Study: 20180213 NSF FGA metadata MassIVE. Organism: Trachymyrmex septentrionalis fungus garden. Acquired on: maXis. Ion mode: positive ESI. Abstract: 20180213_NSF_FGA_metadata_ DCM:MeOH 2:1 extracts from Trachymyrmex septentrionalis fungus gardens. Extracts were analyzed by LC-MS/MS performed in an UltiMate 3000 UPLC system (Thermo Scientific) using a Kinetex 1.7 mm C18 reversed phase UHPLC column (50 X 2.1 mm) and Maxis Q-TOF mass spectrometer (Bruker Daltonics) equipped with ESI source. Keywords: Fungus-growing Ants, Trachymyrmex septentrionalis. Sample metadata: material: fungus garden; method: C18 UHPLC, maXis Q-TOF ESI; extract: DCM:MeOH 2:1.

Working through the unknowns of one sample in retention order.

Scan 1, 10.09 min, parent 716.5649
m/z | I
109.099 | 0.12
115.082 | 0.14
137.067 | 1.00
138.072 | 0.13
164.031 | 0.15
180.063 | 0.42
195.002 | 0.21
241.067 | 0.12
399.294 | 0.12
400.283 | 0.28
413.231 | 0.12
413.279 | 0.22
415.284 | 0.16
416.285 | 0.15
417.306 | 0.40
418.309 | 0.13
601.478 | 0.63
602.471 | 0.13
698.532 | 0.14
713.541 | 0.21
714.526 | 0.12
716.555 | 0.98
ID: Unknown.

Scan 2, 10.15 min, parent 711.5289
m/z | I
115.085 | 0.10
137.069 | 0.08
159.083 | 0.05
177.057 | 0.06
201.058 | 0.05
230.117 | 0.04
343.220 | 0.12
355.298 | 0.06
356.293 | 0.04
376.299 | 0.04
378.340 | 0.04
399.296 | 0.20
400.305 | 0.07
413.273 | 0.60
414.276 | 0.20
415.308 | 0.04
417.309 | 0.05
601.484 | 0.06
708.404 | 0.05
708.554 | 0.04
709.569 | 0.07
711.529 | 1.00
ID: Small ions: 115.085 C5H11N2O+.

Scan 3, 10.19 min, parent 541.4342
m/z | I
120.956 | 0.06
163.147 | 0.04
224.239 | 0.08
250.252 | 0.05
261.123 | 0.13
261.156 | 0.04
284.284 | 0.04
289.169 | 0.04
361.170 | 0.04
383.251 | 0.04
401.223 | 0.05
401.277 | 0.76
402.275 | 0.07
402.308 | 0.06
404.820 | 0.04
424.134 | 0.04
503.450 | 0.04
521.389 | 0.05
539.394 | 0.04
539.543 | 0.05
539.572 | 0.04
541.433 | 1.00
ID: Ion formula probably C30H63NaO4P+. Confidence 0.58.
Peak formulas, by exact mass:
  163.147 = C12H19+
  401.277 = C20H43NaO4P+
  541.433 = precursor
Candidates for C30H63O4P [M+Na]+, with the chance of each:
  tris-decyl phosphate, CCCCCCCCCCOP(=O)(OCCCCCCCCCC)OCCCCCCCCCC: 35%
  not listed: 65%

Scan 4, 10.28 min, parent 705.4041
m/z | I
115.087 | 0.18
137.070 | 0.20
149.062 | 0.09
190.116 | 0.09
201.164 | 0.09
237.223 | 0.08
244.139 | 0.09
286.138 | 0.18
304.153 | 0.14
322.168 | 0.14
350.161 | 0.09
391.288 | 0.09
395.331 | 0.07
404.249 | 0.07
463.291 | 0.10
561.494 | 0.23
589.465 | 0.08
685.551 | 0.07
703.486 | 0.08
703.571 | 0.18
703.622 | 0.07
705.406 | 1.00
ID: Small ions: 115.087 C5H11N2O+.

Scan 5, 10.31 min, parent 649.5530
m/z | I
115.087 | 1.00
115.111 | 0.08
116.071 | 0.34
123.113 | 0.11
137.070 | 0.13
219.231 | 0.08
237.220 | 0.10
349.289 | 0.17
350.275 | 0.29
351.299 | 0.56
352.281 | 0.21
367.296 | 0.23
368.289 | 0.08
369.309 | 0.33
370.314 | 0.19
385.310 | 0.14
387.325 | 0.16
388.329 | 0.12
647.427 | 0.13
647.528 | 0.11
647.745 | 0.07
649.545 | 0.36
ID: Small ions: 116.071 C5H10NO2+, 115.087 C5H11N2O+.

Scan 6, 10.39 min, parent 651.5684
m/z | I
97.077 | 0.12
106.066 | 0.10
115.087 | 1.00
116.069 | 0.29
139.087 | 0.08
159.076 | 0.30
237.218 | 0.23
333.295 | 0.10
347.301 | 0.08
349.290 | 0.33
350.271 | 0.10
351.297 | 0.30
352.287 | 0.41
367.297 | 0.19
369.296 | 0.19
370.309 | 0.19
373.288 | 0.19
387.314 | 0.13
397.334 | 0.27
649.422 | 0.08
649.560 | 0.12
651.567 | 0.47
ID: Ion formula probably C39H75N2O5+. This scan alone may not settle the call. Confidence 0.76.
Peak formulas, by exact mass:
  97.077 = C5H9N2+
  106.066 = C7H8N+
  115.087 = C5H11N2O+
  139.087 = C7H11N2O+
  159.076 = C6H11N2O3+
  349.290 = C26H37+
  351.297 = C21H39N2O2+
  367.297 = C21H39N2O3+
  397.334 = C24H45O4+
Candidates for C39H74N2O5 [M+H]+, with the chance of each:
  CCCCCCCCC=CCCCCCCCC(=O)OC(CCCCCCCC)CCCCCCC(=O)NC(CCCN)C(=O)O: 13%
  CCCCCCC=CCCCCCCCC(=O)OC(CCCCCCCCC)CCCCCCCC(=O)NC(CCCN)C(=O)O: 6%
  not listed: 81%

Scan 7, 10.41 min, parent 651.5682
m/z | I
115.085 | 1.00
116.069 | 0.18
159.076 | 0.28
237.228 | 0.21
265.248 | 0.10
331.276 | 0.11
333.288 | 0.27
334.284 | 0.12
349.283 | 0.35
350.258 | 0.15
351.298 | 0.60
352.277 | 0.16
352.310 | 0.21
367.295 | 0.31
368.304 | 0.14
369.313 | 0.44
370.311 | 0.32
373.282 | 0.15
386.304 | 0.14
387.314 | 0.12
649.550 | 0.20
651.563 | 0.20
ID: Ion formula probably C39H75N2O5+. This scan alone may not settle the call. Confidence 0.77.
Peak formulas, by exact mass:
  115.085 = C5H11N2O+
  116.069 = C5H10NO2+
  159.076 = C6H11N2O3+
  331.276 = C21H35N2O+
  333.288 = C21H37N2O+
  349.283 = C21H37N2O2+
  351.298 = C21H39N2O2+
  367.295 = C21H39N2O3+
  369.313 = C21H41N2O3+
  651.563 = precursor
Candidates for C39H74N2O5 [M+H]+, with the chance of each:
  CCCCCCCCC=CCCCCCCCC(=O)OC(CCCCCCCC)CCCCCCC(=O)NC(CCCN)C(=O)O: 13%
  CCCCCCC=CCCCCCCCC(=O)OC(CCCCCCCCC)CCCCCCCC(=O)NC(CCCN)C(=O)O: 6%
  not listed: 81%

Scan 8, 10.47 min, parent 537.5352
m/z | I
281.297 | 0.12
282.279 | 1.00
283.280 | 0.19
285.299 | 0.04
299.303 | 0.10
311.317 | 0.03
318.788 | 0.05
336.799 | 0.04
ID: Ranked ion formulas (unconfirmed): C34H69N2O2+ 0.28.

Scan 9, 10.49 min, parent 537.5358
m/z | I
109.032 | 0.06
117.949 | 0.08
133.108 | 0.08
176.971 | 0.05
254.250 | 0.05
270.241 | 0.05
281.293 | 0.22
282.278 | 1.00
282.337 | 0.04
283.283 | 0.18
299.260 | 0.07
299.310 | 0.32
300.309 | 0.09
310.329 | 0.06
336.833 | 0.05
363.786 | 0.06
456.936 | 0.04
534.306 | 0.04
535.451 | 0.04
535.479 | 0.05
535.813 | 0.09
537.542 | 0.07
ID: Ion formula probably C34H69N2O2+. This spectrum alone may not be enough to confirm it. Confidence 0.59.
Peak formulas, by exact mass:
  270.241 = C16H32NO2+
  281.293 = C18H37N2+
  282.278 = C18H36NO+
Candidates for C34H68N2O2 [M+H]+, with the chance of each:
  N-[2-(hexadecanoylamino)ethyl]hexadecanamide, CCCCCCCCCCCCCCCC(=O)NCCNC(=O)CCCCCCCCCCCCCCC: 36%
  not listed: 64%

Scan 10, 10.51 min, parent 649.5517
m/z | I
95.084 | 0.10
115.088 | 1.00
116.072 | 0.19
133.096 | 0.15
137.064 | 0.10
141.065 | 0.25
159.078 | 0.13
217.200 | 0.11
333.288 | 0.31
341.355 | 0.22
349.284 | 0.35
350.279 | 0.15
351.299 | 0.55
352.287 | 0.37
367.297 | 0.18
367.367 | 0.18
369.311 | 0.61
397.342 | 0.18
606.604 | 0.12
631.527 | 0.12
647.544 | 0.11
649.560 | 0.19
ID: Ion formula probably C39H73N2O5+. Confidence 0.58.
Peak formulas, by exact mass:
  95.084 = C7H11+
  133.096 = C5H13N2O2+
  141.065 = C6H9N2O2+
  333.288 = C21H37N2O+
  349.284 = C21H37N2O2+
  351.299 = C21H39N2O2+
  367.297 = C21H39N2O3+
  367.367 = C23H47N2O+
  369.311 = C21H41N2O3+
  397.342 = C23H45N2O3+
Candidates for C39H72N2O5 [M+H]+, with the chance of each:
  CCCCCC=CCC=CCCCCCCCC(=O)OC(CCCCCCCC)CCCCCCC(=O)NC(CCCN)C(=O)O: 14%
  not listed: 86%

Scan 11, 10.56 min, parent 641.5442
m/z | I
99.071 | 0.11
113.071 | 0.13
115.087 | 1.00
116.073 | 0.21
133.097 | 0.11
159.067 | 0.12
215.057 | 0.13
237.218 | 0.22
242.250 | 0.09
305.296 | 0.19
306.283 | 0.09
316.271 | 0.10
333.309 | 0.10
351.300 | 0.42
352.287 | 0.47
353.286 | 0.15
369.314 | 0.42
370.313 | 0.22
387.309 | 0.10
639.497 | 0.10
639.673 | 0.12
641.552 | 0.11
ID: Small ions: 115.087 C5H11N2O+, 113.071 C5H9N2O+.

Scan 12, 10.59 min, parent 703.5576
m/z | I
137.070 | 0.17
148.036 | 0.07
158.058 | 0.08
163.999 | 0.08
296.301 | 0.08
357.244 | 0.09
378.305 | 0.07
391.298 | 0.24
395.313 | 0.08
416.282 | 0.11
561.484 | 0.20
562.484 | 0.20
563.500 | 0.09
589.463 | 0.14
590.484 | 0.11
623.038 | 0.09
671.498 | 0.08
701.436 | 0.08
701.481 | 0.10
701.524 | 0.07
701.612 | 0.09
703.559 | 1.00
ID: No confident match or formula.

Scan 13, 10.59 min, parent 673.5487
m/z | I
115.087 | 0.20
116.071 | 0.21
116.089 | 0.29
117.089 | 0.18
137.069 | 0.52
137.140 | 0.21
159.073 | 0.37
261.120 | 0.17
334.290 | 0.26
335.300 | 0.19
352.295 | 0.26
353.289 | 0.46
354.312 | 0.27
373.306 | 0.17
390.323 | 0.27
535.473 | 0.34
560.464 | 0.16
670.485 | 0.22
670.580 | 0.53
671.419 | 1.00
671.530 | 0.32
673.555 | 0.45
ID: Ion formula probably C39H74N2NaO5+. Another ion of the same compound would help confirm this. Confidence 0.79.
Peak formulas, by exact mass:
  115.087 = C5H11N2O+
  116.071 = C5H10NO2+
  159.073 = C4H12N2NaO3+
  261.120 = C12H18N2NaO3+
  335.300 = C19H40N2NaO+
  352.295 = C23H39NNa+
  673.555 = precursor

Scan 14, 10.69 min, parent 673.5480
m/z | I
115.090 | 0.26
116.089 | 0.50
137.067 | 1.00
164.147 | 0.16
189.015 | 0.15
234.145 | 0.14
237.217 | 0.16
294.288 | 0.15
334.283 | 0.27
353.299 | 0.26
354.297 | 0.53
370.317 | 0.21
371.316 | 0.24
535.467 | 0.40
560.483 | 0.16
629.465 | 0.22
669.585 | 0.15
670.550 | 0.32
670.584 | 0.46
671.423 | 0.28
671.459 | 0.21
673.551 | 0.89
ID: Ion C39H74N2NaO5+, likely [M+Na]+ of C39H74N2O5; structure open. Likely class: Carboxylic acids and derivatives. Another ion of the same compound would help confirm this. Confidence 0.87.
Peak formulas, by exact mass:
  137.067 = C5H10N2NaO+
  234.145 = C12H21NNaO2+
  237.217 = C14H30NaO+
  353.299 = C20H42NaO3+
  371.316 = C22H43O4+
  673.551 = precursor

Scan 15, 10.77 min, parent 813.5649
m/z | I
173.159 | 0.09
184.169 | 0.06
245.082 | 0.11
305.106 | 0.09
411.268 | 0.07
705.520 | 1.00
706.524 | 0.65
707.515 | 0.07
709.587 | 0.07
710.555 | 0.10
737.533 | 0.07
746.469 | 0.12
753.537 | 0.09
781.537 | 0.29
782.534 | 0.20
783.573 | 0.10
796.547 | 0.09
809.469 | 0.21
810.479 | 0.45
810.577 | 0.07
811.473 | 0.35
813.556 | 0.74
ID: Neutral losses: CH4O to 781.537.

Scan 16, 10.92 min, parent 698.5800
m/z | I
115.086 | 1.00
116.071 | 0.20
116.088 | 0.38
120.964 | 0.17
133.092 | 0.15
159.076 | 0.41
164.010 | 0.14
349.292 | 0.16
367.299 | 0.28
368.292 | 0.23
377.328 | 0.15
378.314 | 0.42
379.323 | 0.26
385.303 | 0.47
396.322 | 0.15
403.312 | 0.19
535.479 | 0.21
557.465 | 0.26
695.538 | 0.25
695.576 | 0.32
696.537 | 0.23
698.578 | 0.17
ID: Small ions: 116.071 C5H10NO2+, 115.086 C5H11N2O+.

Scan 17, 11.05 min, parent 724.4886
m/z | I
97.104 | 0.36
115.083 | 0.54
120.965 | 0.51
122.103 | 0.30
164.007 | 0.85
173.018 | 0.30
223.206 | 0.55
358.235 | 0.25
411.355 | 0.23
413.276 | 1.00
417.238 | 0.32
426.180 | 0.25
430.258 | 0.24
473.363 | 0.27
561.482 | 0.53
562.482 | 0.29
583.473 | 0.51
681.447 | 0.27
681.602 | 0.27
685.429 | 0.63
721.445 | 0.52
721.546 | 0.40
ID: Ion formula probably C38H72NNaO8P+.
Peak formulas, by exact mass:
  164.007 = C2H8NNaO4P+
  223.206 = C15H27O+
  411.355 = C27H48NaO+
  413.276 = C21H43NaO4P+
  473.363 = C30H49O4+
  681.447 = C36H67NaO8P+ loss of C2H5N

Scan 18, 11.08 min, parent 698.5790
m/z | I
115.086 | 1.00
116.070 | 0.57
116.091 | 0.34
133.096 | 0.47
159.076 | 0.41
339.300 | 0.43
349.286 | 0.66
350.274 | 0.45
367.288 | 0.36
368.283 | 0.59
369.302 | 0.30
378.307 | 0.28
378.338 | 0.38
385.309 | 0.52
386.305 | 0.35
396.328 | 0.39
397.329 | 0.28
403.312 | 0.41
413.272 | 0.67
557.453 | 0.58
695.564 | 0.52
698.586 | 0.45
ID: Small ions: 133.096 C5H13N2O2+, 116.070 C5H10NO2+, 115.086 C5H11N2O+.

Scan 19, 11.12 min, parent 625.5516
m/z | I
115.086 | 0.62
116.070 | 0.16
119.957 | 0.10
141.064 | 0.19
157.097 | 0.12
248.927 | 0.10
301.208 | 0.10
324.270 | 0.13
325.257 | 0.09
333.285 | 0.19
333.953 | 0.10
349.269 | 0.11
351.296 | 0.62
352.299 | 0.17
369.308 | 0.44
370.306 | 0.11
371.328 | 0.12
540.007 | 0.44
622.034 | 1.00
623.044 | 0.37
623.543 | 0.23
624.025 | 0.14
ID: Ion formula probably C37H73N2O5+.

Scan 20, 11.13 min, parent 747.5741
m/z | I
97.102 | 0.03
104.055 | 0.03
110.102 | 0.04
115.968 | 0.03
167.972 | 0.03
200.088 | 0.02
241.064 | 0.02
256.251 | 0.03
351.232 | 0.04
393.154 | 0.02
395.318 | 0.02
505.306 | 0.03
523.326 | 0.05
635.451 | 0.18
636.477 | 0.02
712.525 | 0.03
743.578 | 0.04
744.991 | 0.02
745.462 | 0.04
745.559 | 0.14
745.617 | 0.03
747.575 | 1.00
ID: Small ions: 97.102 C7H13+.

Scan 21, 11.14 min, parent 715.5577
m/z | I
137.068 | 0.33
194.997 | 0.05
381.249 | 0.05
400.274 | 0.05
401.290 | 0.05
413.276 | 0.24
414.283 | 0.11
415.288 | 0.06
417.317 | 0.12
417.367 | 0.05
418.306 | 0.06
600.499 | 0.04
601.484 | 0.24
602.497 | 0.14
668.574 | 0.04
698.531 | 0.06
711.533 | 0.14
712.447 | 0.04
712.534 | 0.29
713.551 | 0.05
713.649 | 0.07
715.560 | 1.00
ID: Neutral losses: NH3 to 698.531. Ranked ion formulas (unconfirmed): C43H75N2O6+ 0.11.

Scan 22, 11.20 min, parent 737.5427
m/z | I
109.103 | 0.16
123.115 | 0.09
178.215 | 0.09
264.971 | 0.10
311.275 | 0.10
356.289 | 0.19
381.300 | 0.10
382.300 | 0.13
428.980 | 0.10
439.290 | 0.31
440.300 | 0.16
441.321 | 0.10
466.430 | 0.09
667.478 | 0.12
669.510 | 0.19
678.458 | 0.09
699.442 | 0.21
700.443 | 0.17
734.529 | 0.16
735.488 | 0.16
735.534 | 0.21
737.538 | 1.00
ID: Ion formula probably C38H78N2O9P+.
